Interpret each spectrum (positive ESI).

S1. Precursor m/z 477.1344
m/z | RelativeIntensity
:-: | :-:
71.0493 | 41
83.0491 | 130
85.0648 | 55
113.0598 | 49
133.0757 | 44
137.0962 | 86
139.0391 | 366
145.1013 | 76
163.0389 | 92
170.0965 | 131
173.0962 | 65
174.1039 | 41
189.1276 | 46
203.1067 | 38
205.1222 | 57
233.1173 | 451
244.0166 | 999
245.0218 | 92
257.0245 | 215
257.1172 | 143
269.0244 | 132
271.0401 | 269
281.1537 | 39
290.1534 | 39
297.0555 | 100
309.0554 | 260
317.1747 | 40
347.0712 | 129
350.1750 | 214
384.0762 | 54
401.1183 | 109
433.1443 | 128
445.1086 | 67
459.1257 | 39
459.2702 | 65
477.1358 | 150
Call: Likely calcium adduct ion: CaC18H31NO9S+. Estimated probability 0.53. It comes off at 4.8 min.

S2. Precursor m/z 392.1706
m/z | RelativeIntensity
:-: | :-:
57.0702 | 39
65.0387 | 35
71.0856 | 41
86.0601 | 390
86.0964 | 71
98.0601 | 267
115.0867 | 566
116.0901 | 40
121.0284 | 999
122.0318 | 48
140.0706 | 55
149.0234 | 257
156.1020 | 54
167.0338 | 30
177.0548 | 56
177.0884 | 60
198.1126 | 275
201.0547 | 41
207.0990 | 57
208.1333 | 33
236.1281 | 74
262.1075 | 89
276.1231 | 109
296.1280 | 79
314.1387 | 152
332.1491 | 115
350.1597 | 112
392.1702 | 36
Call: Likely formula C20H25NO7 ([M+H]+, ion C20H26NO7+). Estimated probability 0.79. It comes off at 4.7 min.
Fragment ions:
- 71.0856 C5H11+
- 86.0601 C4H8NO+
- 86.0964 C5H12N+
- 98.0601 C5H8NO+
- 121.0284 C7H5O2+
- 140.0706 C7H10NO2+
- 149.0234 C8H5O3+
- 156.1020 C8H14NO2+
- 177.0548 C10H9O3+
- 198.1126 C10H16NO3+ loss of C10H10O4
- 201.0547 C12H9O3+ loss of C8H17NO4
- 236.1281 C13H18NO3+ loss of C7H8O4
- 262.1075 C14H16NO4+ loss of C6H10O3
- 276.1231 C15H18NO4+ loss of C5H8O3
- 296.1280 C18H18NO3+ loss of C2H8O4
- 314.1387 C18H20NO4+ loss of C2H6O3
- 332.1491 C18H22NO5+ loss of C2H4O2
- 350.1597 C18H24NO6+ loss of C2H2O
- 392.1702 C20H26NO7+ precursor

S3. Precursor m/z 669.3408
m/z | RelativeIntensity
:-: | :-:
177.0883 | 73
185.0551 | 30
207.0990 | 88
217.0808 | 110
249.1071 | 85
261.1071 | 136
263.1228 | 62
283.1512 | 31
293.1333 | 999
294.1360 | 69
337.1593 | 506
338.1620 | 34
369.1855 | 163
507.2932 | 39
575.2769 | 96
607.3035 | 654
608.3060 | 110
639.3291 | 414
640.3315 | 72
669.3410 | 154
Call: Tentative composition C24H46N12NaO9+. Estimated probability 0.68. It comes off at 4.8 min.
Structure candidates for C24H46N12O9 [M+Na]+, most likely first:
- COCN(COC)c1nc(NCOCNc2nc(N(COC)COC)nc(N(COC)COC)n2)nc(N(COC)COC)n1 (18%)
- something else (82%)
Fragment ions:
- 217.0808 C7H10N6NaO+
- 249.1071 C8H14N6NaO2+
- 261.1071 C9H14N6NaO2+
- 263.1228 C9H16N6NaO2+
- 607.3035 C22H40N12NaO7+ loss of C2H6O2
- 639.3291 C23H44N12NaO8+ loss of CH2O
- 669.3410 C24H46N12NaO9+ precursor

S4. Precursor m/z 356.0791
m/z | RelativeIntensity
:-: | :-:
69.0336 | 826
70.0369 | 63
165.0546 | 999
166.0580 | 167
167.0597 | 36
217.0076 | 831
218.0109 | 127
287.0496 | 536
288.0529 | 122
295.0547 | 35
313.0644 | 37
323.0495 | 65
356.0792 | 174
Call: Reads as metal adduct ion. Estimated probability 0.51. It comes off at 4.9 min.

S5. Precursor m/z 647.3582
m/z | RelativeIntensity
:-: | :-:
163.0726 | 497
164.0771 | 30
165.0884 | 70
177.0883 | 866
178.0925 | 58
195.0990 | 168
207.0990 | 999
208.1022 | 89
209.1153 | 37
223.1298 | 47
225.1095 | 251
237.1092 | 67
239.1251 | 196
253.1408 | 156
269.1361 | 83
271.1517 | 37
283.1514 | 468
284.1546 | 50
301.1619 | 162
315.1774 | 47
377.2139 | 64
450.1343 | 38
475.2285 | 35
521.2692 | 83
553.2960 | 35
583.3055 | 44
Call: Tentative composition C24H47N12O9+. Estimated probability 0.54. It comes off at 4.8 min.
Structure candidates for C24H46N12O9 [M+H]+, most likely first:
- COCN(COC)c1nc(NCOCNc2nc(N(COC)COC)nc(N(COC)COC)n2)nc(N(COC)COC)n1 (33%)
- something else (67%)
Fragment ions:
- 163.0726 C6H7N6+
- 165.0884 C6H9N6+
- 177.0883 C7H9N6+
- 195.0990 C7H11N6O+
- 207.0990 C8H11N6O+
- 225.1095 C8H13N6O2+
- 239.1251 C9H15N6O2+
- 253.1408 C10H17N6O2+
- 269.1361 C10H17N6O3+
- 283.1514 C11H19N6O3+
- 301.1619 C11H21N6O4+
- 377.2139 C14H29N6O6+
- 521.2692 C19H37N8O9+ loss of C5H10N4
- 583.3055 C22H39N12O7+ loss of C2H8O2

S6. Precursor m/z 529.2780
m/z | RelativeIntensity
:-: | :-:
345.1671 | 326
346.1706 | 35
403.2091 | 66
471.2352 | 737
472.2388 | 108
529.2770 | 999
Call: Likely formula C28H42O8 ([M+Na]+, ion C28H42NaO8+). Estimated probability 0.78. It comes off at 4.7 min.
Fragment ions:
- 345.1671 C18H26NaO5+ loss of C10H16O3
- 403.2091 C21H32NaO6+ loss of C7H10O2
- 471.2352 C25H36NaO7+ loss of C3H6O
- 529.2770 C28H42NaO8+ precursor

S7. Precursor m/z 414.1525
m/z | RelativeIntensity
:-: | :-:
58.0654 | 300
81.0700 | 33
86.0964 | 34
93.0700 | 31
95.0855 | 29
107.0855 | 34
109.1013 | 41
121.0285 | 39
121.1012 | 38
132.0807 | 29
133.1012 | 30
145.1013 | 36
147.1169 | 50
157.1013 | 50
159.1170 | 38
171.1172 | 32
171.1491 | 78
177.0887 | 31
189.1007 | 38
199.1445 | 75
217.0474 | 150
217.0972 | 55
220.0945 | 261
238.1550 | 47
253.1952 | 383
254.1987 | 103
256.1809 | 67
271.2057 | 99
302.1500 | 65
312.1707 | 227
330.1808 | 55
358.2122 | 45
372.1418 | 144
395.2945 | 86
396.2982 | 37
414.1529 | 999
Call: Losses from the precursor: C2H2O to 372.1418. Fragments with one fitting formula: 171.1491 C9H19N2O+, 171.1172 C13H15+, 159.1170 C12H15+, 157.1013 C12H13+, 147.1169 C11H15+, 145.1013 C11H13+, 133.1012 C10H13+, 132.0807 C9H10N+, 121.1012 C9H13+, 109.1013 C8H13+, 107.0855 C8H11+, 95.0855 C7H11+, 93.0700 C7H9+, 86.0964 C5H12N+, 81.0700 C6H9+, 58.0654 C3H8N+. It comes off at 4.7 min.

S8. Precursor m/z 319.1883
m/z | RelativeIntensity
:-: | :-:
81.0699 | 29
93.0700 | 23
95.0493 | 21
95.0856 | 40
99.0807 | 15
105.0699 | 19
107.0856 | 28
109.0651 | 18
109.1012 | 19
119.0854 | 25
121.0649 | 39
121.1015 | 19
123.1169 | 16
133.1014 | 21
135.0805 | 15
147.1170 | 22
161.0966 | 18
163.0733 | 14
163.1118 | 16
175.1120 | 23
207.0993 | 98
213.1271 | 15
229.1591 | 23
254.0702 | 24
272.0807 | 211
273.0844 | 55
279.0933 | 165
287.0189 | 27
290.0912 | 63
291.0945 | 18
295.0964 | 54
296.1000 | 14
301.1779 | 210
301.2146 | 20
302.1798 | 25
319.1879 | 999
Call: Tentative composition C17H28NaO4+. This ion alone may not settle the call. It comes off at 5.0 min.

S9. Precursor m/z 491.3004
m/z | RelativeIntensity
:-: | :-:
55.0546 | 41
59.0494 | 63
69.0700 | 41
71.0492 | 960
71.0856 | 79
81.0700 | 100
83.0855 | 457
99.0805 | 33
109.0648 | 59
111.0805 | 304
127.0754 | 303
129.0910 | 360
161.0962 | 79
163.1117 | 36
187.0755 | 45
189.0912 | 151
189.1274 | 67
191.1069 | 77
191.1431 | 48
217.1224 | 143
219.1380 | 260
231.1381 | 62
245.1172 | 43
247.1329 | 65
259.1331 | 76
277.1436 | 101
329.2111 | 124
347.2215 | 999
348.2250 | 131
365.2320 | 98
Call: Tentative composition C28H43O7+. Estimated probability 0.81. It comes off at 4.7 min.
Fragment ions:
- 55.0546 C4H7+
- 59.0494 C3H7O+
- 69.0700 C5H9+
- 71.0492 C4H7O+
- 71.0856 C5H11+
- 81.0700 C6H9+
- 83.0855 C6H11+
- 109.0648 C7H9O+
- 111.0805 C7H11O+
- 127.0754 C7H11O2+
- 129.0910 C7H13O2+
- 161.0962 C11H13O+
- 187.0755 C12H11O2+
- 189.0912 C12H13O2+
- 189.1274 C13H17O+
- 191.1069 C12H15O2+
- 191.1431 C13H19O+
- 217.1224 C14H17O2+
- 219.1380 C14H19O2+
- 231.1381 C15H19O2+
- 245.1172 C15H17O3+
- 247.1329 C15H19O3+
- 259.1331 C16H19O3+
- 277.1436 C16H21O4+
- 329.2111 C21H29O3+ loss of C7H14O4
- 347.2215 C21H31O4+ loss of C7H12O3
- 365.2320 C21H33O5+ loss of C7H10O2

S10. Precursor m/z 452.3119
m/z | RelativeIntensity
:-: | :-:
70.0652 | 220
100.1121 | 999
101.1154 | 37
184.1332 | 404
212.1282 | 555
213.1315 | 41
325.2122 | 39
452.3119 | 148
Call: Likely formula C24H41N3O5 ([M+H]+, ion C24H42N3O5+). Likely class: Peptidomimetics. Estimated probability 0.81. It comes off at 4.8 min.
Fragment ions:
- 70.0652 C4H8N+
- 100.1121 C6H14N+
- 184.1332 C10H18NO2+
- 212.1282 C11H18NO3+
- 452.3119 C24H42N3O5+ precursor

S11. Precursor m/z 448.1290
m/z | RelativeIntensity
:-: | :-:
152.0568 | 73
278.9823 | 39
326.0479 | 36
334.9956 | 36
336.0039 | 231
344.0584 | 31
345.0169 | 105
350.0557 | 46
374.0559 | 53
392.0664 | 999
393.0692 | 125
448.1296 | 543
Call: Reads as metal adduct ion. Estimated probability 0.50. It comes off at 4.9 min.

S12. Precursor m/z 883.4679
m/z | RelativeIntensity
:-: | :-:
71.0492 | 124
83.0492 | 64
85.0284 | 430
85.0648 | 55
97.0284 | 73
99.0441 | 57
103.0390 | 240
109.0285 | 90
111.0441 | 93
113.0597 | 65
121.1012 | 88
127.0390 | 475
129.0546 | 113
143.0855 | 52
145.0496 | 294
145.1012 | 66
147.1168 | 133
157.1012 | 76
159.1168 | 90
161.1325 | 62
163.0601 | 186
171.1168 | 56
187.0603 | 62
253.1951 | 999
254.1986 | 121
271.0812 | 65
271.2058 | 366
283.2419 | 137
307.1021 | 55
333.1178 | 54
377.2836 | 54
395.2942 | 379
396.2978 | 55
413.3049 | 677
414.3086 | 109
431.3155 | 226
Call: Tentative composition C45H71O17+. Estimated probability 0.60. It comes off at 4.8 min.
Fragment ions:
- 71.0492 C4H7O+
- 83.0492 C5H7O+
- 85.0284 C4H5O2+
- 85.0648 C5H9O+
- 97.0284 C5H5O2+
- 99.0441 C5H7O2+
- 103.0390 C4H7O3+
- 109.0285 C6H5O2+
- 111.0441 C6H7O2+
- 113.0597 C6H9O2+
- 121.1012 C9H13+
- 127.0390 C6H7O3+
- 129.0546 C6H9O3+
- 143.0855 C11H11+
- 145.0496 C6H9O4+
- 145.1012 C11H13+
- 147.1168 C11H15+
- 157.1012 C12H13+
- 159.1168 C12H15+
- 161.1325 C12H17+
- 163.0601 C6H11O5+
- 171.1168 C13H15+
- 187.0603 C8H11O5+
- 253.1951 C19H25+
- 271.0812 C12H15O7+
- 271.2058 C19H27O+
- 283.2419 C21H31+
- 307.1021 C12H19O9+
- 333.1178 C14H21O9+
- 377.2836 C27H37O+
- 395.2942 C27H39O2+
- 413.3049 C27H41O3+
- 431.3155 C27H43O4+

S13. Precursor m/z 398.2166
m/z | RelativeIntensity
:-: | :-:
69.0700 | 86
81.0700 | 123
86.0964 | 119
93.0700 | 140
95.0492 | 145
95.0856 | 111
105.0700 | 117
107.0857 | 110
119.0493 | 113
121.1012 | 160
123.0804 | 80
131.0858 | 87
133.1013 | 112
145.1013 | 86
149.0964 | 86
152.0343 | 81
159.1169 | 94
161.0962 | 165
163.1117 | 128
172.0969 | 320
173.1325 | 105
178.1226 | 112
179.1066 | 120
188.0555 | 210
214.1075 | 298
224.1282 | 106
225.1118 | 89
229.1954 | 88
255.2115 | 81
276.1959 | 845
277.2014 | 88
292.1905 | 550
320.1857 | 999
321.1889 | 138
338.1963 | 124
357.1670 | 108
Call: Tentative composition C20H32NO7+. Estimated probability 0.78. It comes off at 4.9 min.
Fragment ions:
- 69.0700 C5H9+
- 81.0700 C6H9+
- 86.0964 C5H12N+
- 93.0700 C7H9+
- 95.0492 C6H7O+
- 95.0856 C7H11+
- 105.0700 C8H9+
- 107.0857 C8H11+
- 119.0493 C8H7O+
- 121.1012 C9H13+
- 123.0804 C8H11O+
- 131.0858 C10H11+
- 133.1013 C10H13+
- 145.1013 C11H13+
- 149.0964 C10H13O+
- 152.0343 C7H6NO3+
- 159.1169 C12H15+
- 161.0962 C11H13O+
- 163.1117 C11H15O+
- 172.0969 C8H14NO3+
- 173.1325 C13H17+
- 178.1226 C11H16NO+
- 179.1066 C11H15O2+
- 188.0555 C7H10NO5+
- 214.1075 C10H16NO4+ loss of C10H16O3
- 224.1282 C12H18NO3+ loss of C8H14O4
- 225.1118 C12H17O4+ loss of C8H15NO3
- 229.1954 C17H25+ loss of C3H7NO7
- 255.2115 C19H27+ loss of CH5NO7
- 276.1959 C17H26NO2+ loss of C3H6O5
- 292.1905 C17H26NO3+ loss of C3H6O4
- 320.1857 C18H26NO4+ loss of C2H6O3
- 338.1963 C18H28NO5+ loss of C2H4O2

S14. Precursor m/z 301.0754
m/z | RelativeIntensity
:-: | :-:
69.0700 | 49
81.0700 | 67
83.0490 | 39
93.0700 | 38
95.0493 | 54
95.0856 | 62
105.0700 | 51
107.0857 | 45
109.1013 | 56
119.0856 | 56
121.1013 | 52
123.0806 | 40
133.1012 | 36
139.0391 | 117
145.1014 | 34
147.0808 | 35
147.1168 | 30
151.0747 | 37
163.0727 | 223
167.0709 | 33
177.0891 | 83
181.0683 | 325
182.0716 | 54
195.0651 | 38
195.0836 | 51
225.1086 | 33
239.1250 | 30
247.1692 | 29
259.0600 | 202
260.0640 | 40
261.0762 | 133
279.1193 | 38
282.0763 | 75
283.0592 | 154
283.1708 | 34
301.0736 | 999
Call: Fragments with one fitting formula: 167.0709 C9H11O3+, 147.1168 C11H15+, 145.1014 C11H13+, 139.0391 C7H7O3+, 133.1012 C10H13+, 123.0806 C8H11O+, 121.1013 C9H13+, 119.0856 C9H11+, 109.1013 C8H13+, 107.0857 C8H11+, 105.0700 C8H9+, 95.0856 C7H11+, 95.0493 C6H7O+, 93.0700 C7H9+, 83.0490 C5H7O+, 81.0700 C6H9+, 69.0700 C5H9+. It comes off at 5.0 min.

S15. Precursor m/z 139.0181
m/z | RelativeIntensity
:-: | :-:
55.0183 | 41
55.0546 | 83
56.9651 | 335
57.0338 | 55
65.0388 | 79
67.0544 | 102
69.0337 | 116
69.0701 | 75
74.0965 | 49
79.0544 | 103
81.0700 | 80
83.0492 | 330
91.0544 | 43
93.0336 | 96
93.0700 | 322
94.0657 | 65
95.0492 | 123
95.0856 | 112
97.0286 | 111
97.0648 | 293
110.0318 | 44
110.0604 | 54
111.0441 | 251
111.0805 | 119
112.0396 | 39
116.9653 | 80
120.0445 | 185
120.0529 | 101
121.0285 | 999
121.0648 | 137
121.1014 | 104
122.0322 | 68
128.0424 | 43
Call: Likely calcium adduct ion: CaC4H7N2O+. This scan alone may not settle the call. Estimated probability 0.77. It comes off at 4.9 min.

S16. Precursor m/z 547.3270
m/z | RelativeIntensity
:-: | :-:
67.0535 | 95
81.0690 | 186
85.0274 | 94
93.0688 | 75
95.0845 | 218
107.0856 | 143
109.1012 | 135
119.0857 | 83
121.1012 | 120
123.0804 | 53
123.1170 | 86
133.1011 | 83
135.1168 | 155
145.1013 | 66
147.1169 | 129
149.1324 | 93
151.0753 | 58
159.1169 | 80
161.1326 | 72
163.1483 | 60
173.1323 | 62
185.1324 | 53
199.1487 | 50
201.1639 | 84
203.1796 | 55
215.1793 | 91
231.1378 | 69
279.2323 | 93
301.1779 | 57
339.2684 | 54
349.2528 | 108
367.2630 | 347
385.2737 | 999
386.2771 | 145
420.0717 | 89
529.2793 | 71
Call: Likely formula C31H46O8 ([M+H]+, ion C31H47O8+). Estimated probability 0.84. It comes off at 4.9 min.
Fragment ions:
- 67.0535 C5H7+
- 81.0690 C6H9+
- 107.0856 C8H11+
- 109.1012 C8H13+
- 119.0857 C9H11+
- 121.1012 C9H13+
- 123.0804 C8H11O+
- 123.1170 C9H15+
- 133.1011 C10H13+
- 135.1168 C10H15+
- 145.1013 C11H13+
- 147.1169 C11H15+
- 149.1324 C11H17+
- 151.0753 C9H11O2+
- 159.1169 C12H15+
- 161.1326 C12H17+
- 163.1483 C12H19+
- 173.1323 C13H17+
- 185.1324 C14H17+
- 199.1487 C15H19+
- 201.1639 C15H21+
- 203.1796 C15H23+
- 215.1793 C16H23+
- 231.1378 C15H19O2+
- 279.2323 C18H31O2+
- 339.2684 C24H35O+
- 349.2528 C25H33O+ loss of C6H14O7
- 367.2630 C25H35O2+ loss of C6H12O6
- 385.2737 C25H37O3+ loss of C6H10O5

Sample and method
Source: Alternaria
MS platform: Q Exactive
Extract: ethyl acetate
Method: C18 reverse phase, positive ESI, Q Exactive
Material: fungal culture extract
Time: 3 weeks
Dataset: Chemical and Genetic Fungal Diversity
Accession: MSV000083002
